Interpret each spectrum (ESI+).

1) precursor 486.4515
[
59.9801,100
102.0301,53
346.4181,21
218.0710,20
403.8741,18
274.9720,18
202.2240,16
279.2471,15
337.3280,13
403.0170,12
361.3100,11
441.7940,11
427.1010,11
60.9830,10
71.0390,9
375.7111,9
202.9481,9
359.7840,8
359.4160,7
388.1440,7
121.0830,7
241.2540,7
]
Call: Tentative composition C29H60NO4+. A better scan would help confirm this. Some main peaks are unassigned, so the spectrum may be mixed. Retention time: 46.3 min.

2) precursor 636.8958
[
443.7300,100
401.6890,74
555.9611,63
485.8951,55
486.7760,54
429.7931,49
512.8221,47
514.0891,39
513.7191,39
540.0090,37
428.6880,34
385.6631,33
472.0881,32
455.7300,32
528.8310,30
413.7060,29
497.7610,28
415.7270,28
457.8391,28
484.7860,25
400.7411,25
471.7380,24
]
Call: Likely inorganic or metal-containing ion. Estimated probability 0.65. Retention time: 46.3 min.

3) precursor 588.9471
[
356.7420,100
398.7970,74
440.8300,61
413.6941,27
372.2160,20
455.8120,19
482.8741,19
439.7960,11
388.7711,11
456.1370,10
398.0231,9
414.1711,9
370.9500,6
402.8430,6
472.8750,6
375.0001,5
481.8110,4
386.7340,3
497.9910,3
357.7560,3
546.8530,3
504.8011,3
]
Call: Likely inorganic or metal-containing ion. Estimated probability 0.65. Retention time: 46.4 min.

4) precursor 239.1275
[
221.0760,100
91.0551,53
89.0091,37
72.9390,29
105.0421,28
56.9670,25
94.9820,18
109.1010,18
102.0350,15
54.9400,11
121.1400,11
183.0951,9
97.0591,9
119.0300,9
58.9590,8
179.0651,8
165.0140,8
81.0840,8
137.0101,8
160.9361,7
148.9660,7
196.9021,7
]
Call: Not annotated. Retention time: 46.3 min.

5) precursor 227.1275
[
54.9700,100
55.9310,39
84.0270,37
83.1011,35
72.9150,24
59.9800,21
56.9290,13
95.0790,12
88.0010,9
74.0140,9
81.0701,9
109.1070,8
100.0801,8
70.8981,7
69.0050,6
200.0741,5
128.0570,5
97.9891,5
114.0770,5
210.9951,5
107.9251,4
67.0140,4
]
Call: Composition C12H19O4+; not identified further. A better scan would help confirm this. Some main peaks are unassigned, so the spectrum may be mixed. Retention time: 46.4 min.

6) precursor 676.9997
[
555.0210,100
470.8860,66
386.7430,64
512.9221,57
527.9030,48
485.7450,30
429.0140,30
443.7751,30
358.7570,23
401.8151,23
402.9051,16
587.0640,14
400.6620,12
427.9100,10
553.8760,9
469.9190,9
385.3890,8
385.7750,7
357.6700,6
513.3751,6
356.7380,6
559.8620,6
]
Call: Likely inorganic or metal-containing ion. Estimated probability 0.65. Retention time: 46.3 min.

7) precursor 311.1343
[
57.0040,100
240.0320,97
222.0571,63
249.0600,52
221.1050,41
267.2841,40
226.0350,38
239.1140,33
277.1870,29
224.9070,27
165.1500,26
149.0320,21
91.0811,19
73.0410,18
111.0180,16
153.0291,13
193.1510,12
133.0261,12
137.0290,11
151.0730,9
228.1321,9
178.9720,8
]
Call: Likely siloxane background ion. A better scan would help confirm this. Estimated probability 0.93. Retention time: 46.4 min.

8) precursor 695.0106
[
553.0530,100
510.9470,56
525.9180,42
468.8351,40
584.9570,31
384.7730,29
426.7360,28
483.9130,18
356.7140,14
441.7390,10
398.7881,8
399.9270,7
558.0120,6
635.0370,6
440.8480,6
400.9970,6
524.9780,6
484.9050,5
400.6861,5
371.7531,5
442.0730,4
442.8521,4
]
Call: Likely inorganic or metal-containing ion. Estimated probability 0.65. Retention time: 46.4 min.

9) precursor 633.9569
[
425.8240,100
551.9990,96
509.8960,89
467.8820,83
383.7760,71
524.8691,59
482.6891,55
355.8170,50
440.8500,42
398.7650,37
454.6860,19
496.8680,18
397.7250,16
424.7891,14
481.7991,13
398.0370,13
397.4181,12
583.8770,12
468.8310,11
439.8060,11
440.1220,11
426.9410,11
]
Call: Likely inorganic or metal-containing ion. Estimated probability 0.65. Retention time: 46.4 min.

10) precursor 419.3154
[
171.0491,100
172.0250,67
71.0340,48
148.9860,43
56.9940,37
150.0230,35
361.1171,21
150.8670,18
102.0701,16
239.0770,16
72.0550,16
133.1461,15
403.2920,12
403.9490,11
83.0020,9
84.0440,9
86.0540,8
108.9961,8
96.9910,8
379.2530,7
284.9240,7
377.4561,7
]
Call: Tentative composition C26H43O4+. Some main peaks are unassigned, so the spectrum may be mixed. Retention time: 46.4 min.

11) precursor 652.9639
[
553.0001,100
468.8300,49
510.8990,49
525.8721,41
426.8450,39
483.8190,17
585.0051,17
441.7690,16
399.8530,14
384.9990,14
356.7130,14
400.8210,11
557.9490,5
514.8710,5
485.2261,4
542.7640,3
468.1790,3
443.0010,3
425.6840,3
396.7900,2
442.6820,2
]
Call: Likely inorganic or metal-containing ion. Estimated probability 0.65. Retention time: 46.4 min.

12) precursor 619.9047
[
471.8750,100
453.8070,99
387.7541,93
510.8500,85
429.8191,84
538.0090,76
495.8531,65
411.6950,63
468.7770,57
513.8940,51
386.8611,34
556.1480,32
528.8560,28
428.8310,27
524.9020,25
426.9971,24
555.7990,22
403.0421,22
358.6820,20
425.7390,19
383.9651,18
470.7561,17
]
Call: Likely inorganic or metal-containing ion. Estimated probability 0.65. Retention time: 46.3 min.

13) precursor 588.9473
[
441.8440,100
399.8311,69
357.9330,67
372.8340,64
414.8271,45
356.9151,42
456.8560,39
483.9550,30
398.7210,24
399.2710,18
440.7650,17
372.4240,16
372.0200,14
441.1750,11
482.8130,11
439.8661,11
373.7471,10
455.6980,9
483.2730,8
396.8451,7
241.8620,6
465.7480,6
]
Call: Likely inorganic or metal-containing ion. Estimated probability 0.65. Retention time: 46.4 min.

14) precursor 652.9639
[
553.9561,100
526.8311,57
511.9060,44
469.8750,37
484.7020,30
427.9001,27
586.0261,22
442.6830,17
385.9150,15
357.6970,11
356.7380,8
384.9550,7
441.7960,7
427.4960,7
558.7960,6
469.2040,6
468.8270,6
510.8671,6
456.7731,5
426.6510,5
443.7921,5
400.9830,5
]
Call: Likely inorganic or metal-containing ion. Estimated probability 0.65. Retention time: 46.4 min.

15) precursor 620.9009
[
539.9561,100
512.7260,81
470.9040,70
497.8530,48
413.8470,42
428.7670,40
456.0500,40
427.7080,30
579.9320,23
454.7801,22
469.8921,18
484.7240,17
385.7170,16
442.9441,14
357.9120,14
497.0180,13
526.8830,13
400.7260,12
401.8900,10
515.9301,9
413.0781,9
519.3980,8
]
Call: Likely inorganic or metal-containing ion. Estimated probability 0.65. Retention time: 46.3 min.

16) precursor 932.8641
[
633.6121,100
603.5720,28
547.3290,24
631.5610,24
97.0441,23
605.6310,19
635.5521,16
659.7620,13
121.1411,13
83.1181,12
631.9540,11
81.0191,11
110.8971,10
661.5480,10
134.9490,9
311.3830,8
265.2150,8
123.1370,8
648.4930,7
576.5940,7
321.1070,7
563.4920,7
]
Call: Tentative composition C59H114NO6+. Retention time: 46.4 min.

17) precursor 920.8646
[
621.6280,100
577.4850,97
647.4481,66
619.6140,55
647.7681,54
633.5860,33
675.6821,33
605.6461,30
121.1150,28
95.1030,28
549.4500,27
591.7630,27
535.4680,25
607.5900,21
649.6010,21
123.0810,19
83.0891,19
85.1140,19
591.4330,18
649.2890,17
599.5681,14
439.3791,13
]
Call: Composition C58H114NO6+; not identified further. Retention time: 46.4 min.

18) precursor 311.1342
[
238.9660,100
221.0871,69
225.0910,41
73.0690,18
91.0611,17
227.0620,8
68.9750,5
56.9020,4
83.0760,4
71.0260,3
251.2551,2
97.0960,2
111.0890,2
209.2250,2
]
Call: Likely siloxane background ion. A better scan would help confirm this. Estimated probability 0.93. Retention time: 46.4 min.

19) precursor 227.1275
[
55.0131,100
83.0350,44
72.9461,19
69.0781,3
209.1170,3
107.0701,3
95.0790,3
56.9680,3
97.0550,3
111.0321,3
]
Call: Tentative composition C12H19O4+. A better scan would help confirm this. Some main peaks are unassigned, so the spectrum may be mixed. Retention time: 46.4 min.

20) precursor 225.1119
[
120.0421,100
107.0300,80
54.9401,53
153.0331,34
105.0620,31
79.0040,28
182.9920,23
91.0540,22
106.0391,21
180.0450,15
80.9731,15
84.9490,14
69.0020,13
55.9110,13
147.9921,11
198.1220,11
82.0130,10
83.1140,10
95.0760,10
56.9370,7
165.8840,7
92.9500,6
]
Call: Composition C12H17O4+; not identified further. A better scan would help confirm this. Some main peaks are unassigned, so the spectrum may be mixed. Retention time: 46.3 min.

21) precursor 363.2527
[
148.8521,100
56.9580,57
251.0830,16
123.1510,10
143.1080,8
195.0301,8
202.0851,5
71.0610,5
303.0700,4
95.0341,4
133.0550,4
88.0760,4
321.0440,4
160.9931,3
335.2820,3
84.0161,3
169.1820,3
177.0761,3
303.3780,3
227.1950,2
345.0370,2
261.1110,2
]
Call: Tentative composition C22H35O4+. Some main peaks are unassigned, so the spectrum may be mixed. Retention time: 46.3 min.

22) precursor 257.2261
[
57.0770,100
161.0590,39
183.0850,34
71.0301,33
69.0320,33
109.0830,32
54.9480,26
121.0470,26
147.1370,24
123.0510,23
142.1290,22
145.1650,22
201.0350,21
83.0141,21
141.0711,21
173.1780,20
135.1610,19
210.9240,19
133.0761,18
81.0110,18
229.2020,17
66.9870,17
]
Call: No annotation. Retention time: 46.3 min.

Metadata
Organism or sample type: Homo sapiens
MS platform: Orbitrap Eclipse
Method: MS/MS in quadrupole linear ion trap
Material: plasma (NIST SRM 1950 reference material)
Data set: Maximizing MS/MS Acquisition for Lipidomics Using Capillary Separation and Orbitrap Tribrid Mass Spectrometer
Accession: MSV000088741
